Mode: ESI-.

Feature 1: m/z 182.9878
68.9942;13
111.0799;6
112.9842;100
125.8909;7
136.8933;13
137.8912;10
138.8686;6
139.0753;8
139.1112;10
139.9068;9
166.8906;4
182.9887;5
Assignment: Reads as inorganic or metal-containing ion. (p = 0.80) The spectrum may be mixed. RT = 1632 s CE 21.5.

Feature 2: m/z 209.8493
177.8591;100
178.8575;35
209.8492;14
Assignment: Reads as inorganic or metal-containing ion. (p = 0.80). RT = 1631 s CE 21.5.

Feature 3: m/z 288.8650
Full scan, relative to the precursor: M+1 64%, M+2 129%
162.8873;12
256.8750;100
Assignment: Reads as inorganic or metal-containing ion. (p = 0.80). RT = 1631 s CE 21.5.

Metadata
Source: Solanum lycopersicum
Mass spectrometer: Thermo Q Exactive Plus Orbitrap
Preparation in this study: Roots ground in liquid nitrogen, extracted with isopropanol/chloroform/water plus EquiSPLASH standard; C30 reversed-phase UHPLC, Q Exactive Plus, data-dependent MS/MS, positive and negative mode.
Strain: Moneymaker
Method: C30 reversed phase, negative mode
Material: roots
Treatment: hypoxia (48 h waterlogging)
Extract: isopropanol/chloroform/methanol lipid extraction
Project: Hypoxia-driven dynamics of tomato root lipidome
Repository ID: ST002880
